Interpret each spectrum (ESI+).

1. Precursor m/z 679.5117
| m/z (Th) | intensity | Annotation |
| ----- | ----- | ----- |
| 69.0706 | 4 | C5H9+ |
| 96.0813 | 24 | C6H10N+ |
| 113.1077 | 10 | C6H13N2+ |
| 114.0917 | 100 | C6H12NO+ |
| 209.1649 | 59 | C12H21N2O+ |
| 226.1915 | 18 | C12H24N3O+ |
| 227.1755 | 10 | C12H23N2O2+ |
| 228.1595 | 29 | C12H22NO3+ |
| 321.2650 | 5 |  |
| 322.2489 | 36 | C18H32N3O2+ |
| 339.2757 | 12 | C18H35N4O2+ |
| 340.2595 | 4 | C18H34N3O3+ |
| 341.2434 | 13 |  |
| 435.3331 | 18 | C24H43N4O3+ |
| 452.3596 | 8 | C24H46N5O3+ |
| 548.4174 | 17 | C30H54N5O4+ |
| 566.4276 | 8 | C30H56N5O5+ |
| 661.5015 | 51 | C36H65N6O5+ loss of H2O |
| 679.5117 | 89 | precursor |
-> Best ion formula, uncertain: C36H67N6O6+. A better scan would help confirm this. Estimated probability 0.88. Observed at 4.7 min.

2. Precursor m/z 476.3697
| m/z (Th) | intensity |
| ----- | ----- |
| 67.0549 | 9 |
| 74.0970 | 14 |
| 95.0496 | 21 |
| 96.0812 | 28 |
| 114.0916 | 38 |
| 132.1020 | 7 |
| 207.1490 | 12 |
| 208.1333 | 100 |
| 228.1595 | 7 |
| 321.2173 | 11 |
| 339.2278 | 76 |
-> Ranked ion formulas (unconfirmed): C24H50N3O6+ 0.25. Fragments with one fitting formula: 132.1020 C6H14NO2+, 114.0916 C6H12NO+, 96.0812 C6H10N+, 95.0496 C6H7O+, 74.0970 C4H12N+. Observed at 4.7 min.

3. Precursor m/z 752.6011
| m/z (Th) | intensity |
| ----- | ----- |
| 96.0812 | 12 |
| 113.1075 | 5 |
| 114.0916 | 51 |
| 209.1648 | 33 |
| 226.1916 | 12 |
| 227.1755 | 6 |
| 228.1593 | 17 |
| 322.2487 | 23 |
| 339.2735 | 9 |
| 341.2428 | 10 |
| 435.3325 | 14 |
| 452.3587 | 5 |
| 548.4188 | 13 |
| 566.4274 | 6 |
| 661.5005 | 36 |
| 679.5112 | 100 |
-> Fragments with one fitting formula: 114.0916 C6H12NO+, 113.1075 C6H13N2+, 96.0812 C6H10N+. Observed at 4.7 min.

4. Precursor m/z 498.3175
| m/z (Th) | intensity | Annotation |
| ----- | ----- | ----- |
| 57.0705 | 4 | C4H9+ |
| 74.0971 | 38 | C4H12N+ |
| 96.0809 | 5 | C6H10N+ |
| 111.0441 | 6 | C6H7O2+ |
| 112.0759 | 8 | C6H10NO+ |
| 114.0917 | 100 | C6H12NO+ |
| 130.0865 | 15 | C6H12NO2+ |
| 209.1642 | 4 |  |
| 217.8135 | 11 |  |
| 225.1597 | 7 | C12H21N2O2+ |
| 226.1440 | 41 | C12H20NO3+ |
| 243.1705 | 22 | C12H23N2O3+ |
| 338.2435 | 7 |  |
| 339.2279 | 48 | C18H31N2O4+ |
| 356.2540 | 7 |  |
| 466.2911 | 6 | C24H40N3O6+ loss of CH4O |
| 498.3212 | 8 | precursor |
-> Best ion formula, uncertain: C25H44N3O7+. Estimated probability 0.67. Observed at 4.7 min.

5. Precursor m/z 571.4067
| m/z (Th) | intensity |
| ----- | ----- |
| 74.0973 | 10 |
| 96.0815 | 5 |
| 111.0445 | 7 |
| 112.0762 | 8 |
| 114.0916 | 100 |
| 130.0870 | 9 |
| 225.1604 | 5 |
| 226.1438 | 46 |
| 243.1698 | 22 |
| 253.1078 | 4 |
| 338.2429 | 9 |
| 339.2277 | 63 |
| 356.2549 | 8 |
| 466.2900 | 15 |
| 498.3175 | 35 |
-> Ranked ion formulas (unconfirmed): C29H55N4O7+ 0.29. Fragments with one fitting formula: 130.0870 C6H12NO2+, 114.0916 C6H12NO+, 112.0762 C6H10NO+, 111.0445 C6H7O2+. Observed at 4.7 min.

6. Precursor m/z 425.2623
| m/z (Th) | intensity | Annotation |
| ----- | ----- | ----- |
| 74.0972 | 14 | C4H12N+ |
| 114.0915 | 6 | C6H12NO+ |
| 218.0308 | 14 |  |
| 393.2359 | 100 | C19H34N2NaO5+ loss of CH4O |
| 425.2615 | 21 | precursor |
-> Likely formula C10H19NO3 ([2M+Na]+, ion C20H38N2NaO6+). This ion alone may not settle the call. Estimated probability 0.77. Observed at 4.7 min.

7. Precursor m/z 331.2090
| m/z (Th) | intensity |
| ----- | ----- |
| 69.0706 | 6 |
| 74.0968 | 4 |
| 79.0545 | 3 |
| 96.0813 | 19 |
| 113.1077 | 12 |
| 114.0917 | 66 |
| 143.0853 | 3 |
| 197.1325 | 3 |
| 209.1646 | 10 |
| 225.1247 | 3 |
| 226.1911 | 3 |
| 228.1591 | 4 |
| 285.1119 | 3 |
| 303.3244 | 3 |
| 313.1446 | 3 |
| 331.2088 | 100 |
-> Best ion formula, uncertain: C15H32NaO6+. This ion alone may not settle the call. Observed at 4.7 min.

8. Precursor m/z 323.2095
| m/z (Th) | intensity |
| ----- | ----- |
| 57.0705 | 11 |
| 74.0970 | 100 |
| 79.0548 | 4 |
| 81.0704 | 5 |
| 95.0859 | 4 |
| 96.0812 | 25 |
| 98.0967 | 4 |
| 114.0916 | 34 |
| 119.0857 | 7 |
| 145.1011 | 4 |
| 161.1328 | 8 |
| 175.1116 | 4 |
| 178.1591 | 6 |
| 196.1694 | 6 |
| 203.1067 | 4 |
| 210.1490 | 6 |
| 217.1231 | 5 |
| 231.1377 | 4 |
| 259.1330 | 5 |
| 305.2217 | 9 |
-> Fragments with one fitting formula: 161.1328 C12H17+, 119.0857 C9H11+, 114.0916 C6H12NO+, 96.0812 C6H10N+, 81.0704 C6H9+, 74.0970 C4H12N+. Observed at 4.7 min.

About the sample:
Source given for the study: environmental samples
MS platform: Q Exactive
Method: LC-MS/MS positive mode, Q Exactive
Material: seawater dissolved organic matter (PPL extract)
Setting: shipboard incubation experiment
Project: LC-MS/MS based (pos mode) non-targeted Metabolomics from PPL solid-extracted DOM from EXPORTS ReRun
